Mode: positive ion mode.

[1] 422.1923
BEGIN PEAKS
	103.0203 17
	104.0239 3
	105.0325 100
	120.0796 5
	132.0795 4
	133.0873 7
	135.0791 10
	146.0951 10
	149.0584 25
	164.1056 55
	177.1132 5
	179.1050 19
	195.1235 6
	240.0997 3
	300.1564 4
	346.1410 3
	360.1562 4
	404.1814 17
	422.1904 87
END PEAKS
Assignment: Likely formula C25H27NO5 ([M+H]+, ion C25H28NO5+). RT = 206 s.
Annotated peaks: 105.0325 C7H5O+ | 120.0796 C8H10N+ | 132.0795 C9H10N+ | 135.0791 C9H11O+ | 146.0951 C10H12N+ | 149.0584 C9H9O2+ | 164.1056 C10H14NO+ | 179.1050 C11H15O2+ | 360.1562 C23H22NO3+ (C2H6O2 lost) | 404.1814 C25H26NO4+ (H2O lost) | 422.1904 precursor

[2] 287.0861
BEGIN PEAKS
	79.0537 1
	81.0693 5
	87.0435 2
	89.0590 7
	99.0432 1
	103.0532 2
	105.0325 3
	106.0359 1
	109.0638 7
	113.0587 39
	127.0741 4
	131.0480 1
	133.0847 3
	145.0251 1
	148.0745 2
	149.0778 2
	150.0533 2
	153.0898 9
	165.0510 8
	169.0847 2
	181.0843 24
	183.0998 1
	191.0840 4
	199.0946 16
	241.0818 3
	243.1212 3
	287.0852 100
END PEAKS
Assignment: Tentative composition C14H16NaO5+. RT = 203 s.
Annotated peaks: 81.0693 C6H9+ | 87.0435 C4H7O2+ | 89.0590 C4H9O2+ (C10H7NaO3 lost) | 103.0532 C8H7+ (C6H9NaO5 lost) | 105.0325 C7H5O+ (C7H11NaO4 lost) | 109.0638 C7H9O+ (C7H7NaO4 lost) | 113.0587 C6H9O2+ (C8H7NaO3 lost) | 127.0741 C7H11O2+ (C7H5NaO3 lost) | 133.0847 C6H13O3+ (C8H3NaO2 lost) | 153.0898 C9H13O2+ (C5H3NaO3 lost) | 165.0510 C7H10NaO3+ (C7H6O2 lost) | 169.0847 C9H13O3+ (C5H3NaO2 lost) | 181.0843 C10H13O3+ (C4H3NaO2 lost) | 199.0946 C10H15O4+ (C4HNaO lost) | 241.0818 C13H14NaO3+ (CH2O2 lost) | 287.0852 precursor

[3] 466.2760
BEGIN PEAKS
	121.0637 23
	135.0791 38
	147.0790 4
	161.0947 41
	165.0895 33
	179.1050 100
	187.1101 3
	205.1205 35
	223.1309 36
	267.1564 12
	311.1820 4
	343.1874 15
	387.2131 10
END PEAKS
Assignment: Tentatively CC(C)(c1ccc(OCCOCCO)cc1)c1ccc(OCCOCCO)c(CCO)c1 or a related isomer (C25H36O7, [M+NH4]+). RT = 211 s.
Annotated peaks: 121.0637 C8H9O+ | 135.0791 C9H11O+ | 147.0790 C10H11O+ | 161.0947 C11H13O+ | 165.0895 C10H13O2+ | 179.1050 C11H15O2+ | 205.1205 C13H17O2+ | 223.1309 C13H19O3+ | 267.1564 C15H23O4+ (C10H17NO3 lost) | 387.2131 C23H31O5+ (C2H9NO2 lost)

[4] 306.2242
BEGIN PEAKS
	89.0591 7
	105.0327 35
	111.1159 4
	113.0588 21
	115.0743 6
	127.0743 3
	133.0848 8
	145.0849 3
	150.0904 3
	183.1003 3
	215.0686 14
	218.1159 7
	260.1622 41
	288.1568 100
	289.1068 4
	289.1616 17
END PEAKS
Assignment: Small ions: 89.0591 C4H9O2+. No confident formula. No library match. RT = 201 s

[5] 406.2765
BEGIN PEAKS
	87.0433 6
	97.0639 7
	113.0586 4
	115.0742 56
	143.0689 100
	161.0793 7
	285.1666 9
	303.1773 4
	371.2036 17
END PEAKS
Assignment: Tentative composition C20H40NO7+. RT = 213 s.
Annotated peaks: 87.0433 C4H7O2+ | 97.0639 C6H9O+ | 115.0742 C6H11O2+ | 143.0689 C7H11O3+ | 161.0793 C7H13O4+

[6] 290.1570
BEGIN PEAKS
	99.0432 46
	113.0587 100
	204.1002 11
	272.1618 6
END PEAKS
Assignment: [M+NH4]+ of C13H20O6; best candidate, uncertain: C=CC(=O)OCCOCCOCCOC(=O)C(=C)C. Class: Carboxylic acids and derivatives. RT = 210 s.
Annotated peaks: 99.0432 C5H7O2+ (C8H17NO4 lost) | 113.0587 C6H9O2+ (C7H15NO4 lost) | 204.1002 C12H14NO2+ (CH10O4 lost)
Structure candidates for C13H20O6 [M+NH4]+, most likely first: C=CC(=O)OCCOCCOCCOC(=O)C(=C)C: 70% | something else: 30%

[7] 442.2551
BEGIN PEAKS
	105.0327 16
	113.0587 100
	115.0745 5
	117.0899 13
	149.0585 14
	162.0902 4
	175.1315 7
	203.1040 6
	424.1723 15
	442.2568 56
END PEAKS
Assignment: Ranked ion formulas (unconfirmed): C26H36NO5+ (89% of fragment height). Assuming C26H36NO5+: fragment formulas: 203.1040 C13H15O2+, 175.1315 C9H19O3+, 162.0902 C10H12NO+, 149.0585 C9H9O2+, 117.0899 C6H13O2+, 115.0745 C6H11O2+, 113.0587 C6H9O2+, 105.0327 C7H5O+. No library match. RT = 211 s

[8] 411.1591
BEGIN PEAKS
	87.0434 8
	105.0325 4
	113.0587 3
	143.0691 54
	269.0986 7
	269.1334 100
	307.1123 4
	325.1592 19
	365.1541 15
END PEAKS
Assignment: Likely formula C18H28O9 ([M+Na]+, ion C18H28NaO9+). This ion alone may not settle the call. RT = 212 s.
Annotated peaks: 87.0434 C4H7O2+ | 143.0691 C7H11O3+ | 269.0986 C13H17O6+ (C5H11NaO3 lost) | 269.1334 C12H22NaO5+ (C6H6O4 lost) | 307.1123 C14H20NaO6+ (C4H8O3 lost) | 325.1592 C15H26NaO6+ (C3H2O3 lost) | 365.1541 C17H26NaO7+ (CH2O2 lost)

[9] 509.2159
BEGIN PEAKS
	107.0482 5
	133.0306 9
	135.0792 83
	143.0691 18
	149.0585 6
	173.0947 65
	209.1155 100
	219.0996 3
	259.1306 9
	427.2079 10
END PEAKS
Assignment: Small ions: 143.0691 C7H11O3+, 135.0792 C9H11O+, 107.0482 C7H7O+. Ranked ion formulas (unconfirmed): C26H37O8S+ (94% of fragment height). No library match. RT = 204 s

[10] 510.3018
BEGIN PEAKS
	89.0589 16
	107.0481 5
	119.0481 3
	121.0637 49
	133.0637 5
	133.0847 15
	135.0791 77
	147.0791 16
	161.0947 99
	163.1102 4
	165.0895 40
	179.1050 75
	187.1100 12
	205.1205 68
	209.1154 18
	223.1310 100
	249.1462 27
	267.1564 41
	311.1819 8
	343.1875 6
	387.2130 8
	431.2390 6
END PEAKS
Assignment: Tentatively CC(C)(c1ccc(OCCOCCOCCO)cc1)c1ccc(OCCOCCOCCO)cc1 or a related isomer (C27H40O8, [M+NH4]+). RT = 214 s.
Annotated peaks: 107.0481 C7H7O+ | 121.0637 C8H9O+ | 133.0637 C9H9O+ | 135.0791 C9H11O+ | 147.0791 C10H11O+ | 161.0947 C11H13O+ | 163.1102 C11H15O+ | 165.0895 C10H13O2+ | 179.1050 C11H15O2+ | 187.1100 C13H15O+ | 205.1205 C13H17O2+ | 209.1154 C12H17O3+ | 223.1310 C13H19O3+ | 249.1462 C15H21O3+ | 267.1564 C15H23O4+ | 311.1819 C17H27O5+ (C10H17NO3 lost) | 431.2390 C25H35O6+ (C2H9NO2 lost)
Structure candidates for C27H40O8 [M+NH4]+, most likely first: CC(C)(c1ccc(OCCOCCOCCO)cc1)c1ccc(OCCOCCOCCO)cc1: 36% | something else: 64%

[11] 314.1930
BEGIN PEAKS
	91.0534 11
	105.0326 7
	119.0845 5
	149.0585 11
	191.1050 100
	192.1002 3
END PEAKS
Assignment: Tentative composition C16H28NO5+. A better scan would help confirm this. Much of the strong signal is not assigned to this ion. RT = 212 s

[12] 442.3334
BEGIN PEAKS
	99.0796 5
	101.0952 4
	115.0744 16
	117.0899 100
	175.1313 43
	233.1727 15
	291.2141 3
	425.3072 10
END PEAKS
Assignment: Likely PPG (7), CC(O)COC(C)COC(C)COC(C)COC(C)COC(C)COC(C)CO (C21H44O8, [M+NH4]+). Class: Organooxygen compounds. RT = 205 s.
Annotated peaks: 99.0796 C6H11O+ | 101.0952 C6H13O+ | 115.0744 C6H11O2+ | 117.0899 C6H13O2+ | 175.1313 C9H19O3+ | 233.1727 C12H25O4+ | 425.3072 C21H45O8+ (NH3 lost)
Structure candidates for C21H44O8 [M+NH4]+, most likely first: PPG (7), CC(O)COC(C)COC(C)COC(C)COC(C)COC(C)COC(C)CO: 76% | CC(O)COCC(C)OCC(C)OCC(C)OCC(C)OCC(C)OCC(C)O: 4% | something else: 20%

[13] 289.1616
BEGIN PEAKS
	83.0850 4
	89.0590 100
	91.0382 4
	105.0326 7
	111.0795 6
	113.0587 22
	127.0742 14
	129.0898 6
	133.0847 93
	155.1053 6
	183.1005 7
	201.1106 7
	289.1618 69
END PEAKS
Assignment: Tentative composition C14H25O6+. A better scan would help confirm this. RT = 200 s.
Annotated peaks: 89.0590 C4H9O2+ | 91.0382 C3H7O3+ (C11H18O3 lost) | 105.0326 C7H5O+ (C7H20O5 lost) | 111.0795 C7H11O+ (C7H14O5 lost) | 113.0587 C6H9O2+ (C8H16O4 lost) | 127.0742 C7H11O2+ (C7H14O4 lost) | 129.0898 C7H13O2+ (C7H12O4 lost) | 133.0847 C6H13O3+ (C8H12O3 lost) | 155.1053 C9H15O2+ (C5H10O4 lost) | 183.1005 C10H15O3+ (C4H10O3 lost) | 201.1106 C10H17O4+ (C4H8O2 lost) | 289.1618 precursor

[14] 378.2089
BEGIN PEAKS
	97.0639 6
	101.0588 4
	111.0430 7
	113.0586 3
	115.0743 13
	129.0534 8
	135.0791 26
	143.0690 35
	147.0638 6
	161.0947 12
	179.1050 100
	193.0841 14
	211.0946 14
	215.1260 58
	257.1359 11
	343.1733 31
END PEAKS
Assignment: Tentative composition C17H32NO8+. RT = 202 s.
Annotated peaks: 97.0639 C6H9O+ | 101.0588 C5H9O2+ | 111.0430 C6H7O2+ | 115.0743 C6H11O2+ | 129.0534 C6H9O3+ | 135.0791 C9H11O+ | 143.0690 C7H11O3+ | 147.0638 C6H11O4+ | 161.0947 C11H13O+ | 179.1050 C11H15O2+ (C6H17NO6 lost) | 193.0841 C11H13O3+ (C6H19NO5 lost) | 215.1260 C11H19O4+ (C6H13NO4 lost) | 257.1359 C13H21O5+ (C4H11NO3 lost) | 343.1733 C17H27O7+ (H2O + NH3 lost)

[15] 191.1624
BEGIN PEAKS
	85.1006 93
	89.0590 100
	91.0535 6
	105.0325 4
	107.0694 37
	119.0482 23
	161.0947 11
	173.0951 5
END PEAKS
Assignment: [M+H]+ of C10H22O3; best candidate, uncertain: 2-[2-(Hexyloxy)ethoxy]ethanol, CCCCCCOCCOCCO. RT = 208 s.
Annotated peaks: 85.1006 C6H13+ (C4H10O3 lost) | 89.0590 C4H9O2+ (C6H14O lost) | 107.0694 C4H11O3+ (C6H12 lost)
Structure candidates for C10H22O3 [M+H]+, most likely first: 2-[2-(Hexyloxy)ethoxy]ethanol, CCCCCCOCCOCCO: 51% | 2-[2-(4-methylpentoxy)ethoxy]ethanol, CC(C)CCCOCCOCCO: 3% | something else: 46%

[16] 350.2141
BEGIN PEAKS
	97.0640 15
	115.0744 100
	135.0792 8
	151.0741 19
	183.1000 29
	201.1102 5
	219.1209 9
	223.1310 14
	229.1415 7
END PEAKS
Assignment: Tentative composition C16H32NO7+. A better scan would help confirm this. RT = 204 s.
Annotated peaks: 97.0640 C6H9O+ | 115.0744 C6H11O2+ | 135.0792 C9H11O+ | 151.0741 C9H11O2+ (C7H21NO5 lost) | 183.1000 C10H15O3+ (C6H17NO4 lost) | 201.1102 C10H17O4+ (C6H15NO3 lost) | 219.1209 C10H19O5+ (C6H13NO2 lost) | 223.1310 C13H19O3+ (C3H13NO4 lost) | 229.1415 C12H21O4+ (C4H11NO3 lost)

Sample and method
Sample origin: Homo sapiens
Mass spectrometer: Q Exactive
This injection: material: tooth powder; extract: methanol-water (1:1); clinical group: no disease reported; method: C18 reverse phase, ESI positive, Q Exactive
Project: phase2 1000 teeth
